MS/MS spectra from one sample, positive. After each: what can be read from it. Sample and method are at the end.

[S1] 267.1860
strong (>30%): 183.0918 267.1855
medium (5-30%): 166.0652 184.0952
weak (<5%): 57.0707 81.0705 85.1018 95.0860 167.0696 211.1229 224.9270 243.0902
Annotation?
Ion formula probably C18H23N2+. Confidence 0.53. Retention 3.4 min.
Ranked candidates for C18H22N2 [M+H]+: CC(C)CC(C)N=C1C=CC(=Nc2ccccc2)C=C1: 8%; CCC(C)C(C)N=C1C=CC(=Nc2ccccc2)C=C1: 4%; other: 88%
Fragment ions: 267.1855 C18H23N2+ (precursor); 211.1229 C14H15N2+; 183.0918 C12H11N2+; 166.0652 C12H8N+; 85.1018 C6H13+

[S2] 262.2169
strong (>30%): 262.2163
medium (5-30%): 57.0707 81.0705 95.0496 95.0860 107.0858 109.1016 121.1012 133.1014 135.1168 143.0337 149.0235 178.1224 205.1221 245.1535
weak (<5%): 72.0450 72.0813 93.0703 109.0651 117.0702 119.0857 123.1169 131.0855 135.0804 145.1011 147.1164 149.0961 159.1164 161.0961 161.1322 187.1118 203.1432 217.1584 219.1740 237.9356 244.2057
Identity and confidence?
Ion formula probably C17H28NO+. This scan alone may not settle the call. Confidence 0.76. Retention 3.4 min.
Fragment ions: 262.2163 C17H28NO+ (precursor); 203.1432 C14H19O+; 178.1224 C11H16NO+; 161.1322 C12H17+; 161.0961 C11H13O+; 159.1164 C12H15+; 149.0961 C10H13O+; 147.1164 C11H15+; 145.1011 C11H13+; 135.1168 C10H15+; 135.0804 C9H11O+; 133.1014 C10H13+; 131.0855 C10H11+; 123.1169 C9H15+; 121.1012 C9H13+; 119.0857 C9H11+; 117.0702 C9H9+; 109.1016 C8H13+; 109.0651 C7H9O+; 107.0858 C8H11+; 95.0860 C7H11+; 95.0496 C6H7O+; 93.0703 C7H9+; 81.0705 C6H9+; 72.0813 C4H10N+; 72.0450 C3H6NO+; 57.0707 C4H9+

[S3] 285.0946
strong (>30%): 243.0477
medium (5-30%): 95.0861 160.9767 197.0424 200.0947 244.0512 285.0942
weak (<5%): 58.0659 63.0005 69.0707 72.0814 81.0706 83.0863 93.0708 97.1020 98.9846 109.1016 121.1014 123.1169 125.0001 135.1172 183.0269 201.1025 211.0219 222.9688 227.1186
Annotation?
Precursor loses C3H6 to 243.0477. Low-mass fragments fit 95.0861 C7H11+. Candidate ion formulas, none certain: C17H17O2S+, score 0.26; C11H18NaO7+, score 0.15. Retention 3.4 min.

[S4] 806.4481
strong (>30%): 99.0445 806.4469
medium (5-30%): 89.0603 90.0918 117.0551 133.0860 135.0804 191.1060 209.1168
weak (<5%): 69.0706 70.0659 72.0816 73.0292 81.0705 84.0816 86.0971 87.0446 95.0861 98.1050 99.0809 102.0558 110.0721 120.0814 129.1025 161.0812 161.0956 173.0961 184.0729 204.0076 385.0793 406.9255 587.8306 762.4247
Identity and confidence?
Low-mass fragments fit 129.1025 C6H13N2O+, 117.0551 C5H9O3+, 99.0809 C6H11O+, 99.0445 C5H7O2+, 90.0918 C4H12NO+, 89.0603 C4H9O2+, 86.0971 C5H12N+, 84.0816 C5H10N+, 73.0292 C3H5O2+, 72.0816 C4H10N+, 70.0659 C4H8N+. Retention 3.4 min.

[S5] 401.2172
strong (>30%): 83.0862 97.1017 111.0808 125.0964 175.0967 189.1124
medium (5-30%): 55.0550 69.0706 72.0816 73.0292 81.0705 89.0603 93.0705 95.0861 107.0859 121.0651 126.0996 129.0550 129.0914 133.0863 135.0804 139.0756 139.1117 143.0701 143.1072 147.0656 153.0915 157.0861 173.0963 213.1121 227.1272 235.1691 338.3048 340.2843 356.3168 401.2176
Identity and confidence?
Ion formula probably C20H33O8+. Confidence 0.70. Retention 3.4 min.
Fragment ions: 401.2176 C20H33O8+ (precursor); 235.1691 C15H23O2+; 213.1121 C11H17O4+; 189.1124 C9H17O4+; 175.0967 C8H15O4+; 173.0963 C12H13O+; 157.0861 C8H13O3+; 153.0915 C9H13O2+; 147.0656 C6H11O4+; 143.1072 C8H15O2+; 143.0701 C7H11O3+; 139.1117 C9H15O+; 139.0756 C8H11O2+; 135.0804 C9H11O+; 133.0863 C6H13O3+; 129.0914 C7H13O2+; 129.0550 C6H9O3+; 125.0964 C8H13O+; 121.0651 C8H9O+; 111.0808 C7H11O+; 107.0859 C8H11+; 97.1017 C7H13+; 95.0861 C7H11+; 93.0705 C7H9+; 89.0603 C4H9O2+; 83.0862 C6H11+; 81.0705 C6H9+; 73.0292 C3H5O2+; 69.0706 C5H9+; 55.0550 C4H7+

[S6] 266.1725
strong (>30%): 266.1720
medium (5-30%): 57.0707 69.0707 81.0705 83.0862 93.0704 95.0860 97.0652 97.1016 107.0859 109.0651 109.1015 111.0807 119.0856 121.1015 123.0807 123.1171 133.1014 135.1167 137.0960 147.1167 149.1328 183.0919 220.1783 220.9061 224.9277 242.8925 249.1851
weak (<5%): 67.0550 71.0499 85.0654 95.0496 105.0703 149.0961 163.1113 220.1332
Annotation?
Ion C13H25NNaO3+, likely [M+Na]+ of C13H25NO3; structure open. Another ion of the same compound would help confirm this. Confidence 0.74. Retention 3.4 min.
Fragment ions: 266.1720 C13H25NNaO3+ (precursor); 163.1113 C11H15O+; 149.1328 C11H17+; 149.0961 C10H13O+; 147.1167 C11H15+; 137.0960 C9H13O+; 135.1167 C10H15+; 133.1014 C10H13+; 123.1171 C9H15+; 123.0807 C8H11O+; 121.1015 C9H13+; 119.0856 C9H11+; 111.0807 C7H11O+; 109.1015 C8H13+; 109.0651 C7H9O+; 107.0859 C8H11+; 105.0703 C8H9+; 97.1016 C7H13+; 97.0652 C6H9O+; 95.0860 C7H11+; 95.0496 C6H7O+; 93.0704 C7H9+; 85.0654 C5H9O+; 83.0862 C6H11+; 81.0705 C6H9+; 71.0499 C4H7O+; 69.0707 C5H9+; 67.0550 C5H7+; 57.0707 C4H9+

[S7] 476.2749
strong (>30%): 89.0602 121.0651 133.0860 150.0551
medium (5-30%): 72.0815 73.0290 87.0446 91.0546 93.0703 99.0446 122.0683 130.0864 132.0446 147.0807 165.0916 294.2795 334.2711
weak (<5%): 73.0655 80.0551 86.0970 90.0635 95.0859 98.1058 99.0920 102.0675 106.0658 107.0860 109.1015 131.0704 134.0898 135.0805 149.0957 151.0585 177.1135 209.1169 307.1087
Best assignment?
Ion formula probably C21H44NNaO7P+. This spectrum alone may not be enough to confirm it. Confidence 0.53. Retention 3.4 min.
Fragment ions: 294.2795 C19H36NO+; 165.0916 C10H13O2+; 150.0551 C8H8NO2+; 147.0807 C10H11O+; 135.0805 C9H11O+; 133.0860 C6H13O3+; 132.0446 C8H6NO+; 130.0864 C6H12NO2+; 121.0651 C8H9O+; 99.0446 C5H7O2+; 93.0703 C7H9+; 91.0546 C7H7+; 89.0602 C4H9O2+; 87.0446 C4H7O2+; 73.0655 C4H9O+; 73.0290 C3H5O2+; 72.0815 C4H10N+

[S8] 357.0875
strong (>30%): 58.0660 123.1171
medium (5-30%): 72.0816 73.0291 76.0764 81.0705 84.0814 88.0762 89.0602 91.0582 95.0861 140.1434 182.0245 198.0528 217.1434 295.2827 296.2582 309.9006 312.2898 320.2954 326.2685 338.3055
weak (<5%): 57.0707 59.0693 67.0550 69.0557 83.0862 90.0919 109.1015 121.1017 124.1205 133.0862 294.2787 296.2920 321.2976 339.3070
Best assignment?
[M+Na]+ of C16H18N2O4S; probably Penicillin G, CC1(C)SC2C(NC(=O)Cc3ccccc3)C(=O)N2C1C(=O)O or a near isomer. Likely class: Peptidomimetics. Another ion of the same compound would help confirm this. Confidence 0.84. Retention 3.4 min.
Fragment ions: 198.0528 C10H9NNaO2+; 123.1171 C9H15+; 109.1015 C8H13+; 95.0861 C7H11+; 91.0582 C4H11S+; 88.0762 C4H10NO+; 84.0814 C5H10N+; 81.0705 C6H9+; 76.0764 C3H10NO+; 73.0291 C3H5O2+; 72.0816 C4H10N+; 58.0660 C3H8N+; 57.0707 C4H9+

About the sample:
Species: Mus musculus
MS platform: Q Exactive Plus
Treatment: acetamiprid
Strain: Neuro-2a
Material: cells
Project: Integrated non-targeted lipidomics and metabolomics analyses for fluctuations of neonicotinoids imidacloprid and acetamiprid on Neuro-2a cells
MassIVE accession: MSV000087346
